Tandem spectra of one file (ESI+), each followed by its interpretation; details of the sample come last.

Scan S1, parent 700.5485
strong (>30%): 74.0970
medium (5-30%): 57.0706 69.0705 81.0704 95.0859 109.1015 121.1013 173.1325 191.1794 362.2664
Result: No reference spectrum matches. Formula: undetermined. Small ions: 109.1015 C8H13+, 95.0859 C7H11+, 81.0704 C6H9+. Observed at 715 s.

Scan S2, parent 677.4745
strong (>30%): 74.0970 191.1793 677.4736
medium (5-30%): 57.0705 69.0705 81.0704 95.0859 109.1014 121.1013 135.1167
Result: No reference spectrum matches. Formula: undetermined. Small ions: 95.0859 C7H11+, 81.0704 C6H9+, 74.0970 C4H12N+. Observed at 720 s.

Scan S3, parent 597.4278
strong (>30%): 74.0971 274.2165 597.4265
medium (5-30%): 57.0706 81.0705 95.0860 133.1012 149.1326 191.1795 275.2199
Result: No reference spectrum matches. Formula: undetermined. Small ions: 95.0860 C7H11+. Observed at 727 s.

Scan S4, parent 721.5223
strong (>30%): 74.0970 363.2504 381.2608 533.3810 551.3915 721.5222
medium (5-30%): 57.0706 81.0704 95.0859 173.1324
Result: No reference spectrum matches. Formula: undetermined. Small ions: 95.0859 C7H11+, 81.0704 C6H9+. Observed at 707 s.

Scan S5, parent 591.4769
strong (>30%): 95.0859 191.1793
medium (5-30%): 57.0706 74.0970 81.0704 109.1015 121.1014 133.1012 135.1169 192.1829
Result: Fragment formulas: 191.1793 C14H23+, 109.1015 C8H13+, 95.0859 C7H11+. Ion formula probably C40H63O3+. Estimated probability 0.76. Observed at 718 s.

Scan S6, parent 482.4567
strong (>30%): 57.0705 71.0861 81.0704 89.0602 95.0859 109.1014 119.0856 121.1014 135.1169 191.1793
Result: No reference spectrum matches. Formula: undetermined. Small ions: 119.0856 C9H11+, 95.0859 C7H11+, 89.0602 C4H9O2+. Observed at 711 s.

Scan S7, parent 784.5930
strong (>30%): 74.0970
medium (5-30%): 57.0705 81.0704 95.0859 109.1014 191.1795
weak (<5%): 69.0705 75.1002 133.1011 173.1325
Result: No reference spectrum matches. Formula: undetermined. Small ions: 95.0859 C7H11+, 81.0704 C6H9+, 74.0970 C4H12N+. Observed at 713 s.

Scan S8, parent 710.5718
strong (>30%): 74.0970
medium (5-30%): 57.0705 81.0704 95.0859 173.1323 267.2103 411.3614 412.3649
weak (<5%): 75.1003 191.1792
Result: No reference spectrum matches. Ranked ion formulas (unconfirmed): C45H76NO5+, score 0.76. If C45H76NO5+: fragments: 411.3614 C29H47O+, 267.2103 C20H27+, 191.1792 C14H23+, 95.0859 C7H11+, 81.0704 C6H9+, 57.0705 C4H9+. Observed at 711 s.

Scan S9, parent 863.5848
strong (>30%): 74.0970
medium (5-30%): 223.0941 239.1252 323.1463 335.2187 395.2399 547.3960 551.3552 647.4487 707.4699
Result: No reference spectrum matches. Formula: undetermined. Observed at 710 s.

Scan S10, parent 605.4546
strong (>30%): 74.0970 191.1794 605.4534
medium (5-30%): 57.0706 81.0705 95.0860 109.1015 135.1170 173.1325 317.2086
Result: Fragments: 191.1794 C14H23+, 109.1015 C8H13+, 95.0860 C7H11+, 81.0705 C6H9+. The ion is C40H61O4+. Estimated probability 0.99. Observed at 713 s.

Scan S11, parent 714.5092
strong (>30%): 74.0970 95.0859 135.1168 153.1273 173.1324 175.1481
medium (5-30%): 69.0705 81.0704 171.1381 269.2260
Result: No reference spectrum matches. Formula: undetermined. Small ions: 171.1381 C10H19O2+, 153.1273 C10H17O+, 95.0859 C7H11+. Observed at 708 s.

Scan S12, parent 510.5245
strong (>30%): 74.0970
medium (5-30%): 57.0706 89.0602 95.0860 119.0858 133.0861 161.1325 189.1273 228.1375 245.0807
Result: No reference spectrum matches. Formula: undetermined. Small ions: 119.0858 C9H11+, 95.0860 C7H11+, 89.0602 C4H9O2+. Observed at 727 s.

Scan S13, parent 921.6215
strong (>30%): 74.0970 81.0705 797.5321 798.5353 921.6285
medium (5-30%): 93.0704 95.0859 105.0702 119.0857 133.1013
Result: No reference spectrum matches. Formula: undetermined. Small ions: 105.0702 C8H9+, 95.0859 C7H11+, 93.0704 C7H9+. Observed at 729 s.

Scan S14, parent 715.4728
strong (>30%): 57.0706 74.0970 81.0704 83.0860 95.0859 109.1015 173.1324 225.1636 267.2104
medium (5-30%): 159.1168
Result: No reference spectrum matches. Formula: undetermined. Small ions: 95.0859 C7H11+, 83.0860 C6H11+, 81.0704 C6H9+. Observed at 720 s.

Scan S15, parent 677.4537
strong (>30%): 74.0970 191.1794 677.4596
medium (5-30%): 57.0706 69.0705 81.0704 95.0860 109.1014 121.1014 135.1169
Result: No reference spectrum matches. Formula: undetermined. Small ions: 109.1014 C8H13+, 95.0860 C7H11+, 81.0704 C6H9+. Observed at 717 s.

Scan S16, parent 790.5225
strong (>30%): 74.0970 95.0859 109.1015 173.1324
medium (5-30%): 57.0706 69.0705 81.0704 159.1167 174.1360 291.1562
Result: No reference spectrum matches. Formula: undetermined. Small ions: 109.1015 C8H13+, 95.0859 C7H11+, 81.0704 C6H9+. Observed at 724 s.

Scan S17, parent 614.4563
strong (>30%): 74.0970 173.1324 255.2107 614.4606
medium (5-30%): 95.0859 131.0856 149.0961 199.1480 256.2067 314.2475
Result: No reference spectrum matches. Formula: undetermined. Small ions: 149.0961 C10H13O+, 95.0859 C7H11+. Observed at 723 s.

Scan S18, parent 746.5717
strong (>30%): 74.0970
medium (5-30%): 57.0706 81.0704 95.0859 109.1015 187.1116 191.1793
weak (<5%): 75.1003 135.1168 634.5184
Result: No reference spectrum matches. Formula: undetermined. Small ions: 109.1015 C8H13+, 95.0859 C7H11+, 81.0704 C6H9+. Observed at 721 s.

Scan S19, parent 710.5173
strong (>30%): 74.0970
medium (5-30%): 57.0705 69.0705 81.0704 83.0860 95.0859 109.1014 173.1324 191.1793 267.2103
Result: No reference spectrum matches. Formula: undetermined. Small ions: 95.0859 C7H11+, 81.0704 C6H9+, 74.0970 C4H12N+. Observed at 723 s.

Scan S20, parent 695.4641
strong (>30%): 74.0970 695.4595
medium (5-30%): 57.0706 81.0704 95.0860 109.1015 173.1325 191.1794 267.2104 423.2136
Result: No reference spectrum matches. Formula: undetermined. Small ions: 109.1015 C8H13+, 95.0860 C7H11+, 81.0704 C6H9+. Observed at 712 s.

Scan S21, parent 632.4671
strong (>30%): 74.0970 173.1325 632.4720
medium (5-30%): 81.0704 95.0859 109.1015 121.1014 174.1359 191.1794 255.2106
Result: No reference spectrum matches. Formula: undetermined. Small ions: 109.1015 C8H13+, 95.0859 C7H11+, 81.0704 C6H9+. Observed at 710 s.

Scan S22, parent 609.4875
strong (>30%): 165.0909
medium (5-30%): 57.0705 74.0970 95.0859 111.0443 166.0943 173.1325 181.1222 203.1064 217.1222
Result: Ion formula probably C40H65O4+. Another ion of the same compound would help confirm this. Estimated probability 0.73. Observed at 723 s.

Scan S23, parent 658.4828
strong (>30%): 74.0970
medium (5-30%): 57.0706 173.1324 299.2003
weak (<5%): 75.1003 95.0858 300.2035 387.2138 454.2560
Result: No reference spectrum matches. Formula: undetermined. Small ions: 74.0970 C4H12N+. Observed at 722 s.

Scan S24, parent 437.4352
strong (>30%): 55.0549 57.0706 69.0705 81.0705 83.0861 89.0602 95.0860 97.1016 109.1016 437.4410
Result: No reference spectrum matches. Formula: undetermined. Small ions: 97.1016 C7H13+, 95.0860 C7H11+, 83.0861 C6H11+. Observed at 728 s.

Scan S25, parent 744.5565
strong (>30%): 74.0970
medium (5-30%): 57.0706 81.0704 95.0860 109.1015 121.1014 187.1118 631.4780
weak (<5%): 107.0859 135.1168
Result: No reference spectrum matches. Formula: undetermined. Small ions: 109.1015 C8H13+, 95.0860 C7H11+, 81.0704 C6H9+. Observed at 707 s.

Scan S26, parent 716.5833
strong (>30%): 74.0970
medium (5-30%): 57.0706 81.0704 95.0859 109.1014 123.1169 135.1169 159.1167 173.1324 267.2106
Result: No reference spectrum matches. Formula: undetermined. Small ions: 109.1014 C8H13+, 95.0859 C7H11+, 81.0704 C6H9+. Observed at 727 s.

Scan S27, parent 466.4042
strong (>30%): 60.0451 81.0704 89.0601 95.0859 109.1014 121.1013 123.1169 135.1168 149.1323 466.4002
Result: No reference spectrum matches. Formula: undetermined. Small ions: 109.1014 C8H13+, 95.0859 C7H11+, 81.0704 C6H9+. Observed at 726 s.

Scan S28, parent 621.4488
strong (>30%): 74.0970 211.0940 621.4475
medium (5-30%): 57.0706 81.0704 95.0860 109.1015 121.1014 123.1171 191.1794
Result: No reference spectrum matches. Formula: undetermined. Small ions: 109.1015 C8H13+, 95.0860 C7H11+. Observed at 719 s.

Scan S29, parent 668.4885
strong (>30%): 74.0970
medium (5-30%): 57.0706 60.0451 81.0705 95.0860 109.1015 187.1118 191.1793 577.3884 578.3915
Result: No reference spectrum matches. Formula: undetermined. Small ions: 109.1015 C8H13+, 95.0860 C7H11+. Observed at 707 s.

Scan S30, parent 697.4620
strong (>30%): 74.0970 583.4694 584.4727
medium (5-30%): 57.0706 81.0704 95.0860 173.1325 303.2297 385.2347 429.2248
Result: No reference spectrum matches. Formula: undetermined. Small ions: 95.0860 C7H11+, 81.0704 C6H9+. Observed at 720 s.

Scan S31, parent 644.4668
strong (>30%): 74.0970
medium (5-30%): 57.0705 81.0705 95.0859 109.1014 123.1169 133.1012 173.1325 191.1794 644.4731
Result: Fragment formulas: 109.1014 C8H13+, 74.0970 C4H12N+. Ion formula probably C42H62NO4+. Estimated probability 0.59. Observed at 723 s.

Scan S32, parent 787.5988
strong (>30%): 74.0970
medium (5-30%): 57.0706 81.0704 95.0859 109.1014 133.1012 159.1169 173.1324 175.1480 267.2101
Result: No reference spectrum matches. Formula: undetermined. Small ions: 109.1014 C8H13+, 95.0859 C7H11+, 81.0704 C6H9+. Observed at 708 s.

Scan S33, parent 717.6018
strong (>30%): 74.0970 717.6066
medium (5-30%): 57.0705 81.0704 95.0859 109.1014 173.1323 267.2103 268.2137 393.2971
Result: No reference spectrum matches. Formula: undetermined. Small ions: 95.0859 C7H11+, 81.0704 C6H9+, 74.0970 C4H12N+. Observed at 720 s.

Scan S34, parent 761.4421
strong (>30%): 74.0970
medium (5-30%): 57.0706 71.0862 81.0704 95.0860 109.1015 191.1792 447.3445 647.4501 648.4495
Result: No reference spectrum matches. Formula: undetermined. Small ions: 109.1015 C8H13+, 95.0860 C7H11+, 81.0704 C6H9+. Observed at 712 s.

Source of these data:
Source given for the study: environmental samples
Mass spectrometer: Q Exactive HF
Preparation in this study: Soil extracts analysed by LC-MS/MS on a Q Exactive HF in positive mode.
Setting: forest
Material: forest soil
Method: positive mode LC-MS/MS, Q Exactive HF
Study: Tuebingen Forest Soil Meta-Metabolome
